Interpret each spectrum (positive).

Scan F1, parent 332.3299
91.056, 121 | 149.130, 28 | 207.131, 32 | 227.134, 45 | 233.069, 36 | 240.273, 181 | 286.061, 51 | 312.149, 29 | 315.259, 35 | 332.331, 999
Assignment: Ion formula probably C23H42N+. It comes off at 382 s.

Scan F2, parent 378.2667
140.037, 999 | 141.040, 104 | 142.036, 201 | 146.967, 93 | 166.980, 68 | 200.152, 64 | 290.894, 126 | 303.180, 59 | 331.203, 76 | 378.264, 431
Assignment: Likely formula C19H39NO4S ([M+H]+, ion C19H40NO4S+). Confidence 0.75. It comes off at 382 s.
Structure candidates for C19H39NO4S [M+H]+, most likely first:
3-(hexadecanoylamino)propane-1-sulfonic acid, CCCCCCCCCCCCCCCC(=O)NCCCS(=O)(=O)O 0.25
2-[hexadecanoyl(methyl)amino]ethanesulfonic acid, CCCCCCCCCCCCCCCC(=O)N(C)CCS(=O)(=O)O 0.20
1-(hexadecanoylamino)propane-2-sulfonic acid, CCCCCCCCCCCCCCCC(=O)NCC(C)S(=O)(=O)O 0.03
none of these 0.52
Assigned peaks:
m/z 140.037 C3H10NO3S+
m/z 378.264 C19H40NO4S+ (precursor)

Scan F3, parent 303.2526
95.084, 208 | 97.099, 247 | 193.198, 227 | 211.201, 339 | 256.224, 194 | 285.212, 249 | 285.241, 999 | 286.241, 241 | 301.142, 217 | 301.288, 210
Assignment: Tentatively the lipid MG 14:0 (C17H34O4, [M+H]+). Much of the strong signal is not assigned to this ion. It comes off at 383 s.

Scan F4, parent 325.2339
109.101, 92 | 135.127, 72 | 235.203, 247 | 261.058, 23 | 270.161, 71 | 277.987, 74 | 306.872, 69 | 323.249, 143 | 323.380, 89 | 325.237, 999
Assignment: Ion formula probably C17H34NaO4+. This ion alone may not settle the call. It comes off at 383 s.

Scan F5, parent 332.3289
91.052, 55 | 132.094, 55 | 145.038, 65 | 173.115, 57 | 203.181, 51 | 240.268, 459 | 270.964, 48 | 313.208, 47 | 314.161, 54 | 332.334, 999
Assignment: [M]+ of C23H42N; probably Benzyl-dimethyl-tetradecylammonium, CCCCCCCCCCCCCC[N+](C)(C)Cc1ccccc1 or a near isomer. Confidence 0.75. It comes off at 383 s.
Structure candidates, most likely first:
Benzyl-dimethyl-tetradecylammonium, CCCCCCCCCCCCCC[N+](C)(C)Cc1ccccc1 as [M]+ 0.42
Piptamine(antibiotic), CCCCCCCCCCCCCCCN(C)Cc1ccccc1 as [M+H]+ 0.03
N-benzylhexadecan-1-amine, CCCCCCCCCCCCCCCCNCc1ccccc1 as [M+H]+ 0.03
none of these 0.52
Assigned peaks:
m/z 203.181 C15H23+
m/z 240.268 C16H34N+
m/z 332.334 C23H42N+ (precursor)

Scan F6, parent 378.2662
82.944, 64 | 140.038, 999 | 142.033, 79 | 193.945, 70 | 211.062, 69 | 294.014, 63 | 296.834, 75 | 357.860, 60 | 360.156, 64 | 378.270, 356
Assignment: Ion formula probably C19H40NO4S+. This scan alone may not settle the call. Confidence 0.73. It comes off at 383 s.
Structure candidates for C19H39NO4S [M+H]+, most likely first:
3-(hexadecanoylamino)propane-1-sulfonic acid, CCCCCCCCCCCCCCCC(=O)NCCCS(=O)(=O)O 0.15
2-[hexadecanoyl(methyl)amino]ethanesulfonic acid, CCCCCCCCCCCCCCCC(=O)N(C)CCS(=O)(=O)O 0.13
none of these 0.72
Assigned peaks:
m/z 140.038 C3H10NO3S+
m/z 142.033 C6H8NOS+
m/z 378.270 C19H40NO4S+ (precursor)

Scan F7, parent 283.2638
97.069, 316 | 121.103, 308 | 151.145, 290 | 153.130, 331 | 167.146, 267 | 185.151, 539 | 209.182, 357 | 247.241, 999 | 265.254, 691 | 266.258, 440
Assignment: Ion formula C18H35O2+; adduct and structure open. Much of the strong signal is not assigned to this ion. It comes off at 384 s.

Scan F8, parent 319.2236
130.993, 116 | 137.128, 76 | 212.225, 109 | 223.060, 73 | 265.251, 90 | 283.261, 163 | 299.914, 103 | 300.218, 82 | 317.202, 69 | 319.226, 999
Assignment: Ion formula probably C18H32NaO3+. This ion alone may not settle the call. It comes off at 385 s.

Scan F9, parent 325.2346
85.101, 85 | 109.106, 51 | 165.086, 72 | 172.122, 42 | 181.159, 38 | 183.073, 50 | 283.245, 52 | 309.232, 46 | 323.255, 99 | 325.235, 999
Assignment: Ion formula C17H34NaO4+; adduct and structure open. This ion alone may not settle the call. It comes off at 386 s.

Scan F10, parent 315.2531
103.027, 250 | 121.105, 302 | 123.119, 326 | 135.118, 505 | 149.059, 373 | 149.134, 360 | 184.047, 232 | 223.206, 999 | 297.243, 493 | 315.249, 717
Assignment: Neutral losses: H2O to 297.243. By mass alone: 123.119 C9H15+. It comes off at 387 s.

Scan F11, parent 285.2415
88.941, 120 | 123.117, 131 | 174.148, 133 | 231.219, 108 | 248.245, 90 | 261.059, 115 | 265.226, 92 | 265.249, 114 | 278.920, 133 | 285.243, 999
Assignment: Ion formula probably C17H33O3+. This scan alone may not settle the call. It comes off at 387 s.

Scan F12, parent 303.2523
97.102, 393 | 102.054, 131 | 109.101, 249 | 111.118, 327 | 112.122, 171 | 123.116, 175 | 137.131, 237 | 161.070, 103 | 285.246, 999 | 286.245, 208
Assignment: Ion formula C17H35O4+; adduct and structure open. Much of the strong signal is not assigned to this ion. It comes off at 388 s.

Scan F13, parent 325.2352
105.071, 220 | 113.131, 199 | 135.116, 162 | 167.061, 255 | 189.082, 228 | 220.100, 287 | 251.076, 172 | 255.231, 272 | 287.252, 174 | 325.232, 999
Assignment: Ion formula C17H34NaO4+; adduct and structure open. This ion alone may not settle the call. It comes off at 394 s.

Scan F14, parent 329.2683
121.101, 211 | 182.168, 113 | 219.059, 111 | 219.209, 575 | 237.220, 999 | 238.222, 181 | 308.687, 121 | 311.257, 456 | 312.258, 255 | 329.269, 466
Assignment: Tentatively the lipid MG 16:1 (C19H36O4, [M+H]+). Confidence 0.56. It comes off at 399 s.
Assigned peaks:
m/z 121.101 C9H13+
m/z 219.209 C16H27+
m/z 237.220 C16H29O+
m/z 311.257 C19H35O3+
m/z 329.269 C19H37O4+ (precursor)

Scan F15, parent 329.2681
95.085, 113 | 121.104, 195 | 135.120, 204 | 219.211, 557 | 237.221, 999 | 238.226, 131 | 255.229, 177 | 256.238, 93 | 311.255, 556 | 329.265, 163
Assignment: Likely the lipid MG 16:1 (C19H36O4, [M+H]+). Confidence 0.74. It comes off at 404 s.
Assigned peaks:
m/z 95.085 C7H11+
m/z 219.211 C16H27+
m/z 237.221 C16H29O+
m/z 255.229 C16H31O2+
m/z 311.255 C19H35O3+

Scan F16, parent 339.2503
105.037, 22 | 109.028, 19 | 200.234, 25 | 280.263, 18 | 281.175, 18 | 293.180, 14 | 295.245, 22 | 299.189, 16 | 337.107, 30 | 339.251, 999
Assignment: Ion formula C18H36NaO4+; adduct and structure open. This ion alone may not settle the call. It comes off at 406 s.

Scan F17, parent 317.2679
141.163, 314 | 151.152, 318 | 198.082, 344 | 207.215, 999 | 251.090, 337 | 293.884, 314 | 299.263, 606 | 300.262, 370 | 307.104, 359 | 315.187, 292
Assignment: Ion formula probably C18H37O4+. Much of the strong signal is not assigned to this ion. It comes off at 409 s.

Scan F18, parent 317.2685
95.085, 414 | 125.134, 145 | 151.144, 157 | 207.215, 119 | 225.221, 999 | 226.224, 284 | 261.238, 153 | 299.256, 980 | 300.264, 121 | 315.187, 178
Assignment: Likely the lipid MG 15:0 (C18H36O4, [M+H]+). Confidence 0.77. It comes off at 412 s.
Assigned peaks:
m/z 95.085 C7H11+
m/z 125.134 C9H17+
m/z 225.221 C15H29O+
m/z 299.256 C18H35O3+

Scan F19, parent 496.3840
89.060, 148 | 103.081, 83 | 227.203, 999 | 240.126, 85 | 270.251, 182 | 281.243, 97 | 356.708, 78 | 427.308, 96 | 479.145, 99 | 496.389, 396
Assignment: [M+NH4]+ of C25H50O8; probably CCCCCCCCCCCC(=O)OCCOCCOCCOCCOCCOCCOC or a near isomer. Likely class: Fatty Acyls. This scan alone may not settle the call. Confidence 0.74. It comes off at 413 s.
Structure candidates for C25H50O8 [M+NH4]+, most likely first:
CCCCCCCCCCCC(=O)OCCOCCOCCOCCOCCOCCOC 0.74
none of these 0.26
Assigned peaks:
m/z 89.060 C4H9O2+
m/z 227.203 C14H27O2+
m/z 240.126 C12H18NO4+
m/z 496.389 C25H54NO8+ (precursor)

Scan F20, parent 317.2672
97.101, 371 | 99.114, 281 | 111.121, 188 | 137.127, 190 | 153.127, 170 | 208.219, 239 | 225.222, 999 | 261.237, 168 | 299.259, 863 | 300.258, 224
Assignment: Likely the lipid MG 15:0 (C18H36O4, [M+H]+). Confidence 0.71. It comes off at 414 s.
Assigned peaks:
m/z 97.101 C7H13+
m/z 153.127 C10H17O+
m/z 225.222 C15H29O+
m/z 299.259 C18H35O3+

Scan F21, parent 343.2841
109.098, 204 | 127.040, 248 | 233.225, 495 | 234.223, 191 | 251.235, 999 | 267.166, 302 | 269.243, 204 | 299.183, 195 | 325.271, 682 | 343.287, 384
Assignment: Tentatively the lipid MG 17:1 (C20H38O4, [M+H]+). Confidence 0.58. It comes off at 421 s.
Assigned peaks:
m/z 127.040 C6H7O3+
m/z 233.225 C17H29+
m/z 251.235 C17H31O+
m/z 325.271 C20H37O3+
m/z 343.287 C20H39O4+ (precursor)

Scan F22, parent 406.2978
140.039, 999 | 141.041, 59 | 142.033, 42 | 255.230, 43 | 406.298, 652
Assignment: Likely formula C21H43NO4S ([M+H]+, ion C21H44NO4S+). Confidence 0.75. It comes off at 422 s.
Structure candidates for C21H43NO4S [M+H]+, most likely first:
2-[methyl(octadecanoyl)amino]ethanesulfonic acid, CCCCCCCCCCCCCCCCCC(=O)N(C)CCS(=O)(=O)O 0.50
none of these 0.50
Assigned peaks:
m/z 140.039 C3H10NO3S+
m/z 142.033 C6H8NOS+
m/z 255.230 C16H31O2+
m/z 406.298 C21H44NO4S+ (precursor)

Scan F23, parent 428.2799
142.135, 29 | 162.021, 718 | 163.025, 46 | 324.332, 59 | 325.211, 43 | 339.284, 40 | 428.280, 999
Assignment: Ion formula probably C21H43NNaO4S+. Confidence 0.70. It comes off at 424 s.
Structure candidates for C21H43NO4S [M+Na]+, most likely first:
2-[methyl(octadecanoyl)amino]ethanesulfonic acid, CCCCCCCCCCCCCCCCCC(=O)N(C)CCS(=O)(=O)O 0.51
none of these 0.49
Assigned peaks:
m/z 339.284 C19H40NaO3+
m/z 428.280 C21H43NNaO4S+ (precursor)

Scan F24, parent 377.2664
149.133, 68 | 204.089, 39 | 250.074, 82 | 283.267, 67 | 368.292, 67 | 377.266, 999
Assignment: Ion formula probably C21H38NaO4+. This ion alone may not settle the call. It comes off at 424 s.

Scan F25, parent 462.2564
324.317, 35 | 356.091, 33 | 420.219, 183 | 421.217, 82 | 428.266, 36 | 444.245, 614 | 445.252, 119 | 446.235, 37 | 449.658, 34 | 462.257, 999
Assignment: Neutral losses: H2O to 444.245. Formula candidates: C28H36N3OS+, score 0.25; C22H37N3NaO6+, score 0.11. It comes off at 426 s.

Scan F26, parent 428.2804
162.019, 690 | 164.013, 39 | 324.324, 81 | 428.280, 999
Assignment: Ion formula probably C21H43NNaO4S+. It comes off at 427 s.

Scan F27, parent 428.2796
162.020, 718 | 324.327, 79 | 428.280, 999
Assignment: [M+Na]+ of C21H43NO4S; a weak lead is 2-[methyl(octadecanoyl)amino]ethanesulfonic acid, CCCCCCCCCCCCCCCCCC(=O)N(C)CCS(=O)(=O)O or something close to it. Confidence 0.50. It comes off at 428 s.
Structure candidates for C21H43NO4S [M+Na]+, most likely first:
2-[methyl(octadecanoyl)amino]ethanesulfonic acid, CCCCCCCCCCCCCCCCCC(=O)N(C)CCS(=O)(=O)O 0.50
none of these 0.50
Assigned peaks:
m/z 324.327 C21H42NO+
m/z 428.280 C21H43NNaO4S+ (precursor)

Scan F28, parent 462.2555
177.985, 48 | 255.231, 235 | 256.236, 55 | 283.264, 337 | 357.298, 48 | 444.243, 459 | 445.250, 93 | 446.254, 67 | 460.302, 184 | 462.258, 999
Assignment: Neutral losses: H2O to 444.243. It comes off at 431 s.

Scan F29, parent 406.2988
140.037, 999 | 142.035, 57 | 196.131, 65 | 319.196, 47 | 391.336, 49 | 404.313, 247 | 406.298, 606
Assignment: Likely formula C21H43NO4S ([M+H]+, ion C21H44NO4S+). Confidence 0.89. It comes off at 442 s.
Structure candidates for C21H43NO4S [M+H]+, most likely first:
2-[methyl(octadecanoyl)amino]ethanesulfonic acid, CCCCCCCCCCCCCCCCCC(=O)N(C)CCS(=O)(=O)O 0.30
3-(octadecanoylamino)propane-1-sulfonic acid, CCCCCCCCCCCCCCCCCC(=O)NCCCS(=O)(=O)O 0.25
none of these 0.45
Assigned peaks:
m/z 140.037 C3H10NO3S+
m/z 196.131 C11H18NO2+
m/z 319.196 C16H31O4S+
m/z 406.298 C21H44NO4S+ (precursor)

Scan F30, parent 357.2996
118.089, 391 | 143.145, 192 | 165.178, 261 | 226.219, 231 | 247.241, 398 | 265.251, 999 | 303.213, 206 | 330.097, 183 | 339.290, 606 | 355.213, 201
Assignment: Likely formula C21H40O4 ([M+H]+, ion C21H41O4+). Confidence 0.79. It comes off at 443 s.
Assigned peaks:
m/z 143.145 C9H19O+
m/z 247.241 C18H31+
m/z 265.251 C18H33O+
m/z 339.290 C21H39O3+

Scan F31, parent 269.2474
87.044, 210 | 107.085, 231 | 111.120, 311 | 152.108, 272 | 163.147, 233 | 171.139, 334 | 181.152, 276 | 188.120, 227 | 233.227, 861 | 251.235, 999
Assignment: Ion formula C17H33O2+; adduct and structure open. Much of the strong signal is not assigned to this ion. It comes off at 446 s.

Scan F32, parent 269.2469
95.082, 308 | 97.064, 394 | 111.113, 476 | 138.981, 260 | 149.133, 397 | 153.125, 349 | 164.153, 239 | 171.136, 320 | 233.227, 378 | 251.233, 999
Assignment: Likely formula C17H32O2 ([M+H]+, ion C17H33O2+). Much of the strong signal is not assigned to this ion. It comes off at 448 s.

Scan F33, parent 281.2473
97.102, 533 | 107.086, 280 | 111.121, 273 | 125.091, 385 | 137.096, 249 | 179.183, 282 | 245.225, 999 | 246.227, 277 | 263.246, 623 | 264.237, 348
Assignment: Likely formula C18H32O2 ([M+H]+, ion C18H33O2+). Much of the strong signal is not assigned to this ion. It comes off at 449 s.

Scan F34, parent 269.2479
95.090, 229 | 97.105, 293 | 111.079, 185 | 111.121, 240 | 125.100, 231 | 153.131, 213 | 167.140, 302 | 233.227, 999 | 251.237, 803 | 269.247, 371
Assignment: Likely formula C17H32O2 ([M+H]+, ion C17H33O2+). It comes off at 449 s.

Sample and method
Organism or sample type: Homo sapiens
Mass spectrometer: maXis
Preparation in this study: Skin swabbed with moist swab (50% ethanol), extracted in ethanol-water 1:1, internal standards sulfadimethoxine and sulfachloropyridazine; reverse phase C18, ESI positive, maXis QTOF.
Extract: ethanol-water 1:1
Clinical group: healthy
Material: facial skin swab
Method: C18 reverse phase, ESI positive, maXis
Project: Shiseido skin samples
